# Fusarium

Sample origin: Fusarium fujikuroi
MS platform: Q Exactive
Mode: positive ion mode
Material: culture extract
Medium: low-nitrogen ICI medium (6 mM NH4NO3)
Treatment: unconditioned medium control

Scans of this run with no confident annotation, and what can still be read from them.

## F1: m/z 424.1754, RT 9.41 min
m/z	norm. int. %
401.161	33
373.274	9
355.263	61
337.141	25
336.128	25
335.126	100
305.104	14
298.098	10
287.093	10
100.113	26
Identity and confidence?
Low-mass fragments fit 100.113 C6H14N+.

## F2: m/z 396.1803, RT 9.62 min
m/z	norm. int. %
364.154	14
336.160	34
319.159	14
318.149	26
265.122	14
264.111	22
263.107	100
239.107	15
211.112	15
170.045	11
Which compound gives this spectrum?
C23H26NO5+; most likely C23H25NO5 as [M+H]+. No structure assigned. Estimated probability 0.80.
Peak assignments: m/z 364.154 C22H22NO4+; m/z 336.160 C21H22NO3+; m/z 319.159 C21H21NO2+•; m/z 318.149 C21H20NO2+; m/z 265.122 C18H17O2+; m/z 263.107 C18H15O2+; m/z 239.107 C16H15O2+; m/z 211.112 C15H15O+; m/z 170.045 C7H8NO4+

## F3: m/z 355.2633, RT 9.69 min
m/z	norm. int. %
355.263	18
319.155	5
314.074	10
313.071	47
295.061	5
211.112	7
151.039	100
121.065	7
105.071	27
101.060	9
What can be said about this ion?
Tentative composition C24H35O2+. May be an in-source fragment. Much of the strong signal is not assigned to this ion.

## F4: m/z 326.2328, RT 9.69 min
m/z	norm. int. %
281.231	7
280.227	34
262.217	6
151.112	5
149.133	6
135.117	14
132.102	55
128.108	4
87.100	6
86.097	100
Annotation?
[M+H]+ of C18H31NO4; probably N-<9,10-dihydrojasmonoyl>-(S)-isoleucine, CCCCCC1C(=O)CCC1CC(=O)NC(C(=O)O)C(C)CC or a near isomer. Estimated probability 0.71.
Chance of each structure for C18H31NO4 [M+H]+: N-<9,10-dihydrojasmonoyl>-(S)-isoleucine, CCCCCC1C(=O)CCC1CC(=O)NC(C(=O)O)C(C)CC (0.71); none of these (0.29)
Peak assignments: m/z 280.227 C17H30NO2+; m/z 262.217 C17H28NO+; m/z 151.112 C10H15O+; m/z 149.133 C11H17+; m/z 135.117 C10H15+; m/z 132.102 C6H14NO2+; m/z 86.097 C5H12N+

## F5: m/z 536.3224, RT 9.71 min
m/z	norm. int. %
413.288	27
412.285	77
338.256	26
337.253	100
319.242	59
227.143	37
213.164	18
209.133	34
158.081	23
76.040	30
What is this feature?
Low-mass fragments fit 76.040 C2H6NO2+.

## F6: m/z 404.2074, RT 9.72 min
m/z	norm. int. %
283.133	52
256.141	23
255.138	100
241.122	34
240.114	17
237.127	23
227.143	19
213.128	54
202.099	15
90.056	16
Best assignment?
C22H30NO6+; most likely C22H29NO6 as [M+H]+. No structure assigned. Estimated probability 0.86.
Peak assignments: m/z 283.133 C18H19O3+; m/z 255.138 C17H19O2+; m/z 241.122 C16H17O2+; m/z 237.127 C17H17O+; m/z 227.143 C16H19O+; m/z 213.128 C15H17O+; m/z 202.099 C13H14O2+•; m/z 90.056 C3H8NO2+

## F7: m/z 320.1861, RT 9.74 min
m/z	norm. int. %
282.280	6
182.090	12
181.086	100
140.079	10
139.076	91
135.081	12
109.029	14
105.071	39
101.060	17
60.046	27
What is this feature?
Ranked ion formulas (unconfirmed): C18H26NO4+, score 0.77. Under C18H26NO4+: fragments: 181.086 C10H13O3+, 139.076 C8H11O2+, 135.081 C9H11O+, 109.029 C6H5O2+, 105.071 C8H9+, 101.060 C5H9O2+, 60.046 C2H6NO+.

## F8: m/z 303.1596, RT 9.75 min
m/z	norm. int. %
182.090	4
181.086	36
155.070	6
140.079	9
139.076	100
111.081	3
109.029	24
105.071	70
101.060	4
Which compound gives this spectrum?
C18H23O4+; most likely C18H22O4 as [M+H]+. No structure assigned. Estimated probability 0.75.
Peak assignments: m/z 181.086 C10H13O3+; m/z 155.070 C8H11O3+; m/z 139.076 C8H11O2+; m/z 109.029 C6H5O2+; m/z 105.071 C8H9+

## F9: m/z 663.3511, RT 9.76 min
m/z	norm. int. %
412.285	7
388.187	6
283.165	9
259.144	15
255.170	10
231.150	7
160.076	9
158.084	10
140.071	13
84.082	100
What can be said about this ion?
Tentative composition C35H47N6O7+. Estimated probability 0.79.
Peak assignments: m/z 412.285 C26H38NO3+; m/z 388.187 C20H26N3O5+; m/z 283.165 C14H23N2O4+; m/z 259.144 C15H19N2O2+; m/z 255.170 C13H23N2O3+; m/z 231.150 C14H19N2O+; m/z 160.076 C10H10NO+; m/z 158.084 C10H10N2+•; m/z 140.071 C7H10NO2+; m/z 84.082 C5H10N+

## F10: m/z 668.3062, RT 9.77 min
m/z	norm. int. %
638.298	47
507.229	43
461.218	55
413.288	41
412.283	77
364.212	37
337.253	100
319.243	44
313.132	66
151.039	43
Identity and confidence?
Tentative composition C35H43N5NaO7+. Another ion of the same compound would help confirm this. Estimated probability 0.77.
Peak assignments: m/z 638.298 C34H41N5NaO6+; m/z 319.243 C24H31+; m/z 151.039 C8H7O3+

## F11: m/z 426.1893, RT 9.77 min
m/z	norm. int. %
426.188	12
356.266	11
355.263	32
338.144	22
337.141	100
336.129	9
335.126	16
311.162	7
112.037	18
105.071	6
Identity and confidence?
C22H29NNaO6+; most likely C22H29NO6 as [M+Na]+. No structure assigned. A better scan would help confirm this. Estimated probability 0.79.
Peak assignments: m/z 426.188 precursor; m/z 337.141 C19H22NaO4+; m/z 335.126 C19H20NaO4+; m/z 311.162 C18H24NaO3+; m/z 112.037 C3H7NNaO2+; m/z 105.071 C8H9+

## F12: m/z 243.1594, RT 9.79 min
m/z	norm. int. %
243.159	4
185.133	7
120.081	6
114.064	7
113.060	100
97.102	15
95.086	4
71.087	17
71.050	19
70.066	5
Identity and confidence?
C13H23O4+; most likely C13H22O4 as [M+H]+. No structure assigned. Estimated probability 0.83.
Peak assignments: m/z 243.159 precursor; m/z 113.060 C6H9O2+; m/z 97.102 C7H13+; m/z 95.086 C7H11+; m/z 71.087 C5H11+; m/z 71.050 C4H7O+

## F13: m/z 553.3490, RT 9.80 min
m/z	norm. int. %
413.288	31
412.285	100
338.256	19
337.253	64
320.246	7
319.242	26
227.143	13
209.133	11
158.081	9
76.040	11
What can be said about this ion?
Tentative composition C29H49N2O8+.

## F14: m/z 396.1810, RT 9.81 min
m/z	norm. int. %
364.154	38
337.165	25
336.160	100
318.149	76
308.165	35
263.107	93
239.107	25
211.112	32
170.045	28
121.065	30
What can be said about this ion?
C23H26NO5+; most likely C23H25NO5 as [M+H]+. No structure assigned. Estimated probability 0.80.
Peak assignments: m/z 364.154 C22H22NO4+; m/z 336.160 C21H22NO3+; m/z 318.149 C21H20NO2+; m/z 308.165 C20H22NO2+; m/z 263.107 C18H15O2+; m/z 239.107 C16H15O2+; m/z 211.112 C15H15O+; m/z 170.045 C7H8NO4+; m/z 121.065 C8H9O+

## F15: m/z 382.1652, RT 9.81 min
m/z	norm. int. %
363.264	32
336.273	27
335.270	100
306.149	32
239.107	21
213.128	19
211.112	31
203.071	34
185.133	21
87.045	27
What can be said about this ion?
The ion is C22H24NO5+. A better scan would help confirm this. Estimated probability 0.97.
Peak assignments: m/z 306.149 C20H20NO2+; m/z 239.107 C16H15O2+; m/z 213.128 C15H17O+; m/z 211.112 C15H15O+; m/z 203.071 C12H11O3+; m/z 185.133 C14H17+; m/z 87.045 C4H7O2+

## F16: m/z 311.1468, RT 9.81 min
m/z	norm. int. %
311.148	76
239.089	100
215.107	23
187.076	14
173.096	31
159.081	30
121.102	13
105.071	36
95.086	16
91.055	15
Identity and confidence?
Low-mass fragments fit 121.102 C9H13+, 105.071 C8H9+, 95.086 C7H11+, 91.055 C7H7+.

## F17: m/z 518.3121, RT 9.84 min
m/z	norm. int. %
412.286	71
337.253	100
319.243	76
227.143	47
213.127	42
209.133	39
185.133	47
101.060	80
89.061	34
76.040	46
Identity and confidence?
Ranked ion formulas (unconfirmed): C29H44NO7+, score 0.51. Under C29H44NO7+: peaks explained: 412.286 C26H38NO3+, 337.253 C24H33O+, 319.243 C24H31+, 227.143 C16H19O+, 213.127 C15H17O+, 209.133 C16H17+, 185.133 C14H17+, 101.060 C5H9O2+.

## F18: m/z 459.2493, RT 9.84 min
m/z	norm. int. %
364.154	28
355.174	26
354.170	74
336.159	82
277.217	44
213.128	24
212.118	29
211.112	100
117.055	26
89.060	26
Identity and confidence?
C25H35N2O6+; most likely C25H31NO6 as [M+NH4]+. No structure assigned. Estimated probability 0.77.
Peak assignments: m/z 364.154 C22H22NO4+; m/z 354.170 C21H24NO4+; m/z 336.159 C18H24O6+•; m/z 277.217 C18H29O2+; m/z 213.128 C15H17O+; m/z 211.112 C15H15O+; m/z 117.055 C5H9O3+

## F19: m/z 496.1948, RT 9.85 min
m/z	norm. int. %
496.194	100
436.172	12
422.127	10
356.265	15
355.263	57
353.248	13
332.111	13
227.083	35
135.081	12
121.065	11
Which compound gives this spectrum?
C25H31NNaO8+; most likely C25H31NO8 as [M+Na]+. No structure assigned. Estimated probability 0.91.
Peak assignments: m/z 496.194 precursor; m/z 436.172 C23H27NNaO6+; m/z 332.111 C15H19NNaO6+; m/z 135.081 C9H11O+; m/z 121.065 C8H9O+

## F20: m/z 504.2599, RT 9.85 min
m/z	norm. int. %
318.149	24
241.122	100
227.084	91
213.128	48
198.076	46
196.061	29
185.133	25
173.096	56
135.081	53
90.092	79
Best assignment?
C27H38NO8+; most likely C27H37NO8 as [M+H]+. No structure assigned. Estimated probability 0.88.
Peak assignments: m/z 241.122 C16H17O2+; m/z 213.128 C15H17O+; m/z 198.076 C9H12NO4+; m/z 196.061 C9H10NO4+; m/z 185.133 C14H17+; m/z 173.096 C12H13O+; m/z 135.081 C9H11O+; m/z 90.092 C4H12NO+

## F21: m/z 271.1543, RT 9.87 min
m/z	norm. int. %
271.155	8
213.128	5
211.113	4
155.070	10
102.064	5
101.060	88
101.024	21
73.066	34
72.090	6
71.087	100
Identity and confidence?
Tentative composition C14H23O5+. Estimated probability 0.88.
Peak assignments: m/z 271.155 precursor; m/z 155.070 C8H11O3+; m/z 101.060 C5H9O2+; m/z 101.024 C4H5O3+; m/z 73.066 C4H9O+; m/z 71.087 C5H11+

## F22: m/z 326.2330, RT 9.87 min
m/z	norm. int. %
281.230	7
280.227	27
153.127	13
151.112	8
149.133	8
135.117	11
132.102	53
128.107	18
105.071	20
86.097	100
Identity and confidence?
[M+H]+ of C18H31NO4; probably N-<9,10-dihydrojasmonoyl>-(S)-isoleucine, CCCCCC1C(=O)CCC1CC(=O)NC(C(=O)O)C(C)CC or a near isomer. Estimated probability 0.70.
Chance of each structure for C18H31NO4 [M+H]+: N-<9,10-dihydrojasmonoyl>-(S)-isoleucine, CCCCCC1C(=O)CCC1CC(=O)NC(C(=O)O)C(C)CC (0.70); none of these (0.30)
Peak assignments: m/z 280.227 C17H30NO2+; m/z 153.127 C10H17O+; m/z 151.112 C10H15O+; m/z 149.133 C11H17+; m/z 135.117 C10H15+; m/z 132.102 C6H14NO2+; m/z 128.107 C7H14NO+; m/z 105.071 C8H9+; m/z 86.097 C5H12N+

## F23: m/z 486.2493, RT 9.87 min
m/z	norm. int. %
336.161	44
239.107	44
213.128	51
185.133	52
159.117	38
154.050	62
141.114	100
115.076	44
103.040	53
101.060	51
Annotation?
Tentative composition C27H36NO7+. Another ion of the same compound would help confirm this. Estimated probability 0.67.
Peak assignments: m/z 336.161 C21H22NO3+; m/z 239.107 C16H15O2+; m/z 213.128 C15H17O+; m/z 185.133 C14H17+; m/z 159.117 C12H15+; m/z 154.050 C7H8NO3+; m/z 115.076 C6H11O2+; m/z 103.040 C4H7O3+; m/z 101.060 C5H9O2+

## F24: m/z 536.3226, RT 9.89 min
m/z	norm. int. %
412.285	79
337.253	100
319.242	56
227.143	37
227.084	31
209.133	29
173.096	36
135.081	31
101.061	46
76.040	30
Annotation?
Low-mass fragments fit 101.061 C5H9O2+, 76.040 C2H6NO2+.

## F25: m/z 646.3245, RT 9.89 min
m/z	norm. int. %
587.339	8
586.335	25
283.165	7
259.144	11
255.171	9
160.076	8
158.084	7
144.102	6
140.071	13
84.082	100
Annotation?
C35H44N5O7+; most likely C35H43N5O7 as [M+H]+. No structure assigned. Estimated probability 0.85.
Chance of each structure for C35H43N5O7 [M+H]+: apicidin F, COn1cc(CC2N=C(O)C(CCCCCC(=O)O)N=C(O)C3CCCCN3C(=O)C(Cc3ccccc3)N=C2O)c2ccccc21 (0.14); none of these (0.86)
Peak assignments: m/z 283.165 C14H23N2O4+; m/z 259.144 C15H19N2O2+; m/z 255.171 C13H23N2O3+; m/z 160.076 C10H10NO+; m/z 144.102 C7H14NO2+; m/z 140.071 C7H10NO2+; m/z 84.082 C5H10N+

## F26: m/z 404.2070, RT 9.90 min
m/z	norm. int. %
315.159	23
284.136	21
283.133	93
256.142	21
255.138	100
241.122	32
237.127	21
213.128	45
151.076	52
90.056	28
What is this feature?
C22H30NO6+; most likely C22H29NO6 as [M+H]+. No structure assigned. Estimated probability 0.86.
Peak assignments: m/z 315.159 C19H23O4+; m/z 283.133 C18H19O3+; m/z 255.138 C17H19O2+; m/z 241.122 C16H17O2+; m/z 237.127 C17H17O+; m/z 213.128 C15H17O+; m/z 151.076 C9H11O2+; m/z 90.056 C3H8NO2+

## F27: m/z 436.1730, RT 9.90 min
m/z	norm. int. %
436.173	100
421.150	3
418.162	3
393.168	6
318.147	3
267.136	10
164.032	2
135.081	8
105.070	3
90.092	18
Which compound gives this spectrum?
C23H27NNaO6+; most likely C23H27NO6 as [M+Na]+. No structure assigned. Estimated probability 0.80.
Peak assignments: m/z 436.173 precursor; m/z 421.150 C22H24NNaO6+•; m/z 418.162 C23H25NNaO5+; m/z 393.168 C22H26NaO5+; m/z 318.147 C19H21NNaO2+; m/z 267.136 C16H20NaO2+; m/z 164.032 C6H7NNaO3+; m/z 135.081 C9H11O+; m/z 105.070 C8H9+; m/z 90.092 C4H12NO+

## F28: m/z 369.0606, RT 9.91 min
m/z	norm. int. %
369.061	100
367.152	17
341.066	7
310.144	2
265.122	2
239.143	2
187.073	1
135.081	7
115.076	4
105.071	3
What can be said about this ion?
Neutral losses: CO to 341.066. Low-mass fragments fit 105.071 C8H9+.

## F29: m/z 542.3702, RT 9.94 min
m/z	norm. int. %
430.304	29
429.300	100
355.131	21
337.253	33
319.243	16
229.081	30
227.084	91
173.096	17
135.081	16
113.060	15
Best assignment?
Tentative composition C29H52NO8+. A better scan would help confirm this.

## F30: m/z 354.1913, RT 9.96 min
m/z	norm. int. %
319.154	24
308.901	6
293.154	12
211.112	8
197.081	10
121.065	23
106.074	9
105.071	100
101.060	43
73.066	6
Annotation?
C18H28NO6+; most likely C18H24O6 as [M+NH4]+. No structure assigned. Estimated probability 0.89.
Peak assignments: m/z 319.154 C18H23O5+; m/z 211.112 C15H15O+; m/z 197.081 C10H13O4+; m/z 121.065 C8H9O+; m/z 105.071 C8H9+; m/z 101.060 C5H9O2+; m/z 73.066 C4H9O+

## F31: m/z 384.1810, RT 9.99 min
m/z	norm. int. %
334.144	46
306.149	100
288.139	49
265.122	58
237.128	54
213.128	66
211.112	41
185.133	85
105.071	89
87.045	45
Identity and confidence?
C22H26NO5+; most likely C22H25NO5 as [M+H]+. No structure assigned. Estimated probability 0.79.
Peak assignments: m/z 334.144 C21H20NO3+; m/z 306.149 C20H20NO2+; m/z 288.139 C20H18NO+; m/z 265.122 C18H17O2+; m/z 237.128 C17H17O+; m/z 213.128 C15H17O+; m/z 211.112 C15H15O+; m/z 185.133 C14H17+; m/z 105.071 C8H9+; m/z 87.045 C4H7O2+

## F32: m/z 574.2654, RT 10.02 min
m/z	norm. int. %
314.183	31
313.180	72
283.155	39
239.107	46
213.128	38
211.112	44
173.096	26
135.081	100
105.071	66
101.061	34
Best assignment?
C30H40NO10+; most likely C30H39NO10 as [M+H]+. No structure assigned. Estimated probability 0.82.
Peak assignments: m/z 313.180 C20H25O3+; m/z 283.155 C15H23O5+; m/z 239.107 C16H15O2+; m/z 213.128 C15H17O+; m/z 211.112 C15H15O+; m/z 173.096 C12H13O+; m/z 135.081 C9H11O+; m/z 105.071 C8H9+; m/z 101.061 C5H9O2+

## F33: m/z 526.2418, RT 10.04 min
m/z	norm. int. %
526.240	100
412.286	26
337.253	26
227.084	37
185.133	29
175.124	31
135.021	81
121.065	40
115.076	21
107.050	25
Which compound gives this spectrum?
C27H37NNaO8+; most likely C27H37NO8 as [M+Na]+. No structure assigned. Another ion of the same compound would help confirm this. Estimated probability 0.86.
Peak assignments: m/z 526.240 precursor; m/z 185.133 C14H17+; m/z 121.065 C8H9O+; m/z 115.076 C6H11O2+; m/z 107.050 C7H7O+

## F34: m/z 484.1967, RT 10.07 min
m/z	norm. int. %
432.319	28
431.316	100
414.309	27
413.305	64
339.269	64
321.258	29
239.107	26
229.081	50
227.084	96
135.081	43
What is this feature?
The ion is C26H30NO8+. A better scan would help confirm this.
